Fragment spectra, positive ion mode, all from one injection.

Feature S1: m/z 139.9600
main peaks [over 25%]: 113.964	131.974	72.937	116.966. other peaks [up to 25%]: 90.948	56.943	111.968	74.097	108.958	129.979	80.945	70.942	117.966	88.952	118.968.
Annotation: Likely inorganic or metal-containing ion. Retention 0.2 min.

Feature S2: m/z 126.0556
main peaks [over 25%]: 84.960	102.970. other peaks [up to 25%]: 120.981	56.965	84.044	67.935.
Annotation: Ion formula probably C6H8NO2+. May be an in-source fragment. Much of the strong signal is not assigned to this ion. Retention 0.3 min.

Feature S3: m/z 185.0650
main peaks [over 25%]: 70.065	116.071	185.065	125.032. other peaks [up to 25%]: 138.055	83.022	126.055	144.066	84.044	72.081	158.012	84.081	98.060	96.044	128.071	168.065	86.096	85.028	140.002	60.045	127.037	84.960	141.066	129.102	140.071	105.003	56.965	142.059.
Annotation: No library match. No formula scored well. Low-mass fragments fit 116.071 C5H10NO2+, 84.044 C4H6NO+. Retention 0.3 min.

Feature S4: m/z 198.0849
main peaks [over 25%]: 198.085 [precursor]	153.063 [C5H10N2NaO2+ (loss of CH3NO)]	138.053 [C5H9NNaO2+ (loss of CH4N2O)]	181.058 [C6H10N2NaO3+ (loss of NH3)]. other peaks [up to 25%]: 155.079 [C5H12N2NaO2+ (loss of HNCO)]	110.071 [C5H8N3+ (loss of CH5NaO3)]	86.096 [C5H12N+]	85.028 [C4H5O2+]	84.960	70.065 [C4H8N+]	73.029 [C3H5O2+]	74.097 [C4H12N+]	189.036	84.081 [C5H10N+]	156.076 [C6H10N3O2+ (loss of H3NaO)]	84.044 [C4H6NO+]	139.087	158.996	97.028 [C5H5O2+]	72.081 [C4H10N+]	152.082	177.007	98.975	170.033	119.018	102.055 [C4H8NO2+ (loss of C2H5N2NaO)]	127.039	139.057	137.069 [C5H10N2NaO+ (loss of CH3NO2)]	161.028	69.034 [C4H5O+]	60.045 [C2H6NO+]	154.068	180.076	171.025	155.028.
Annotation: Likely Citrulline, NC(=O)NCCCC(N)C(=O)O (C6H13N3O3, [M+Na]+). Likely class: Carboxylic acids and derivatives. Retention 0.4 min.
Possible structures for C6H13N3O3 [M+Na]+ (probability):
- Citrulline, NC(=O)NCCCC(N)C(=O)O: 83%
- something else: 17%

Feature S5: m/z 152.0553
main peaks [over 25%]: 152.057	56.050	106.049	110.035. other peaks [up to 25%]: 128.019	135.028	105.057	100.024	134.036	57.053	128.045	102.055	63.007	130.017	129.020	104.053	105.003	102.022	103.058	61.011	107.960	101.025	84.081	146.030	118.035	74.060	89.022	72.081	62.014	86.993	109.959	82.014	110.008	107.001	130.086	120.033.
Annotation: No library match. No formula scored well. Neutral losses: CH4S to 104.053. Low-mass fragments fit 106.049 C3H8NO3+, 102.055 C4H8NO2+, 89.022 C3H5O3+, 74.060 C3H8NO+. Retention 0.4 min.

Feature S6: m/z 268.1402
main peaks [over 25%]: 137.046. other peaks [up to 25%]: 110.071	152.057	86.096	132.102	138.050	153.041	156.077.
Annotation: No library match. No formula scored well. Low-mass fragments fit 86.096 C5H12N+. Retention 0.4 min.

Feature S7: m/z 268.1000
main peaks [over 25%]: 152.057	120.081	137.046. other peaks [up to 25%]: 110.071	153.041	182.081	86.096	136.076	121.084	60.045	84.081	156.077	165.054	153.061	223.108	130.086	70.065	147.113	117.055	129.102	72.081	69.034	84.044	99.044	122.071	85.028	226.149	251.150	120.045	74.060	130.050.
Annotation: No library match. No formula scored well. Low-mass fragments fit 120.081 C8H10N+, 86.096 C5H12N+, 84.081 C5H10N+, 60.045 C2H6NO+. Possible markers: 120.081 (phenylalanine immonium). Retention 0.5 min.

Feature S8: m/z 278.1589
main peaks [over 25%]: 70.065 [C4H8N+]	260.149 [C12H22NO5+ (loss of H2O)]	214.144 [C11H20NO3+ (loss of CH2O2 + H2O)]	242.138 [C12H20NO4+ (loss of 2 H2O)]	116.071 [C5H10NO2+]	136.076 [C8H10NO+]	86.096 [C5H12N+]	120.081 [C8H10N+]	234.112	150.058. other peaks [up to 25%]: 173.044	104.053	262.107	133.032	145.073	73.029 [C3H5O2+]	232.154 [C11H22NO4+ (loss of CH2O2)]	84.044 [C4H6NO+]	219.050	155.034	84.081 [C5H10N+]	261.152	72.081 [C4H10N+]	262.129 [C11H20NO6+ (loss of CH4)]	60.081 [C3H10N+]	201.040	215.148	88.039 [C3H6NO2+]	196.134 [C11H18NO2+ (loss of CH6O4)]	130.050 [C5H8NO3+]	216.123 [C10H18NO4+ (loss of C2H6O2)]	243.141	130.086 [C6H12NO2+]	131.058	56.050 [C3H6N+]	91.054 [C7H7+].
Annotation: Ion formula probably C12H24NO6+. Retention 0.6 min.

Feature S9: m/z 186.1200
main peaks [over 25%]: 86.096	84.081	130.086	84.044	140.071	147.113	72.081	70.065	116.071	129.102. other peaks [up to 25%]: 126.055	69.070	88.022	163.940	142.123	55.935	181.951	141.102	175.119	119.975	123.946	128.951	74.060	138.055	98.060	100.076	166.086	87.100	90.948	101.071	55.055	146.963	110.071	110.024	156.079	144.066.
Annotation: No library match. No formula scored well. Low-mass fragments fit 86.096 C5H12N+, 74.060 C3H8NO+, 72.081 C4H10N+. Possible markers: 86.096 (leucine or isoleucine immonium). Retention 0.7 min.

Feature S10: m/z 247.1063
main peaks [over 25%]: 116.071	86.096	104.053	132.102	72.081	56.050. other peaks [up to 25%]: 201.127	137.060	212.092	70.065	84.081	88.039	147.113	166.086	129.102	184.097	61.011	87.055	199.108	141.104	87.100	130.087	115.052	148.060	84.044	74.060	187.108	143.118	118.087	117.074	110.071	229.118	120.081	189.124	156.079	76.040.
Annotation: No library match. No formula scored well. Low-mass fragments fit 120.081 C8H10N+, 118.087 C5H12NO2+, 116.071 C5H10NO2+, 88.039 C3H6NO2+, 87.055 C3H7N2O+, 86.096 C5H12N+, 84.081 C5H10N+, 84.044 C4H6NO+, 74.060 C3H8NO+, 72.081 C4H10N+, 70.065 C4H8N+, 56.050 C3H6N+. Possible markers: 86.096 (leucine or isoleucine immonium), 84.081 (lysine or pipecolate immonium), 70.065 (proline immonium). Retention 0.8 min.

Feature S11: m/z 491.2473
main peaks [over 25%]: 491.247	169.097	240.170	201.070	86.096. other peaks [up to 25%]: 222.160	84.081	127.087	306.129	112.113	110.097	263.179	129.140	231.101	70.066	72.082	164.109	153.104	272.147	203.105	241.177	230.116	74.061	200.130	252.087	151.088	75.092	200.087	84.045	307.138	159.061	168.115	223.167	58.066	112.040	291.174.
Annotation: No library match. No formula scored well. Low-mass fragments fit 112.113 C7H14N+, 112.040 C5H6NO2+, 110.097 C7H12N+, 86.096 C5H12N+, 84.081 C5H10N+, 84.045 C4H6NO+, 75.092 C3H11N2+, 74.061 C3H8NO+, 72.082 C4H10N+, 70.066 C4H8N+, 58.066 C3H8N+. Possible markers: 86.096 (leucine or isoleucine immonium), 84.081 (lysine or pipecolate immonium), 70.066 (proline immonium). Retention 0.9 min.

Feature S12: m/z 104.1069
main peaks [over 25%]: 104.107 [precursor]. other peaks [up to 25%]: 60.081 [C3H10N+ protonated trimethylamine]	58.066 [C3H8N+ dimethyliminium]	60.045 [C2H6NO+ (loss of C3H8)]	97.008	62.929	56.965	61.011	79.054	60.958	95.049	61.040	88.040	78.998	64.928	56.050	81.015.
Annotation: Likely Choline, C[N+](C)(C)CCO (C5H14NO, [M]+). Likely class: Organonitrogen compounds. Retention 0.9 min.
Possible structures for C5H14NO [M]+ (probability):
- Choline, C[N+](C)(C)CCO: 90%
- something else: 10%

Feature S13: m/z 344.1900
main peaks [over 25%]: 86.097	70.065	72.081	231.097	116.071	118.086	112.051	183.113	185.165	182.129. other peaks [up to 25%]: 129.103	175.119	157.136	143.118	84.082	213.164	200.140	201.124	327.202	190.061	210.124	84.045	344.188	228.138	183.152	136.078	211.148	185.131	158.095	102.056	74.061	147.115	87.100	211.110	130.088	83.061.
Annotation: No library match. No formula scored well. Low-mass fragments fit 118.086 C5H12NO2+, 116.071 C5H10NO2+, 102.056 C4H8NO2+, 86.097 C5H12N+, 84.082 C5H10N+, 84.045 C4H6NO+, 83.061 C4H7N2+, 74.061 C3H8NO+, 72.081 C4H10N+, 70.065 C4H8N+. Possible markers: 86.097 (leucine or isoleucine immonium), 70.065 (proline immonium). Retention 1.0 min.

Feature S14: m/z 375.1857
main peaks [over 25%]: 86.097 [C5H12N+]	102.055 [C4H8NO2+]	216.101 [C13H14NO2+]	244.092 [C9H14N3O5+]	72.081 [C4H10N+]	132.102 [C6H14NO2+]. other peaks [up to 25%]: 84.045 [C4H6NO+]	226.082 [C9H12N3O4+]	87.055 [C3H7N2O+]	70.065 [C4H8N+]	181.061 [C8H9N2O3+]	199.072 [C8H11N2O4+]	341.170	110.071 [C5H8N3+]	116.071 [C5H10NO2+]	129.102 [C6H13N2O+]	84.082 [C5H10N+]	201.127	293.155	243.138	357.182	129.068	197.132	216.125	157.063	101.072 [C4H9N2O+]	88.040 [C3H6NO2+]	136.077	70.029 [C3H4NO+]	227.069	198.090	159.093	74.061 [C3H8NO+]	263.109	294.146 [C14H20N3O4+ (loss of CH7NO3)]	115.051 [C4H7N2O2+].
Annotation: [M+H]+ of C15H26N4O7; a weak lead is Asn-Glu-Ile, CCC(C)C(NC(=O)C(CCC(=O)O)NC(=O)C(N)CC(N)=O)C(=O)O or something close to it. Likely class: Polypeptides. Retention 1.0 min.
Possible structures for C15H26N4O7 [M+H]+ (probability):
- Asn-Glu-Ile, CCC(C)C(NC(=O)C(CCC(=O)O)NC(=O)C(N)CC(N)=O)C(=O)O: 34%
- Asn-Glu-Leu, CC(C)CC(NC(=O)C(CCC(=O)O)NC(=O)C(N)CC(N)=O)C(=O)O: 3%
- something else: 63%

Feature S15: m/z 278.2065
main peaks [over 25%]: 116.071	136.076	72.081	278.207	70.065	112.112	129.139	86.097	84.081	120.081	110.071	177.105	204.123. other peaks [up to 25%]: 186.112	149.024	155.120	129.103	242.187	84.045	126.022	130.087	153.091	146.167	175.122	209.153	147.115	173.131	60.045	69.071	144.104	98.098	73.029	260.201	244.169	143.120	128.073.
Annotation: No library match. Tentative formulas, best first: C12H28N3O4+ (92% of fragment height). Neutral losses: 2 H2O to 242.187. Low-mass fragments fit 129.139 C7H17N2+, 116.071 C5H10NO2+, 112.112 C7H14N+, 98.098 C6H12N+, 86.097 C5H12N+, 84.081 C5H10N+, 73.029 C3H5O2+, 72.081 C4H10N+, 70.065 C4H8N+, 69.071 C5H9+, 60.045 C2H6NO+. Possible markers: 86.097 (leucine or isoleucine immonium), 84.081 (lysine or pipecolate immonium), 70.065 (proline immonium). Retention 1.0 min.

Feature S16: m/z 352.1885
main peaks [over 25%]: 120.081 [C8H10N+]	86.096 [C5H12N+]	177.102 [C10H13N2O+]	72.081 [C4H10N+]	136.076 [C8H10NO+]. other peaks [up to 25%]: 207.113 [C11H15N2O2+]	148.060 [C5H10NO4+]	219.149 [C13H19N2O+]	84.045 [C4H6NO+]	121.084	70.066 [C4H8N+]	352.190 [precursor]	110.073	249.164	84.082 [C5H10N+]	205.101 [C16H13+]	130.052	74.061 [C3H8NO+]	156.078	209.142	247.147	102.056 [C4H8NO2+]	191.121	130.088	129.103 [C6H13N2O+]	147.114	139.114	240.097	137.081	60.045	87.056	205.083	221.168	237.138	116.071	121.078.
Annotation: Ion C17H26N3O5+, likely [M+H]+ of C17H25N3O5; structure open. This scan alone may not settle the call. Retention 1.1 min.

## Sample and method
Species: Mus musculus
Mass spectrometer: Q Exactive
Time: age 13.5 weeks
Method: RPLC positive mode Q Exactive
Material: feces
Health: healthy
Medium: high-fat diet
Treatment: air (control)
Genotype: Ldlr knockout
Project: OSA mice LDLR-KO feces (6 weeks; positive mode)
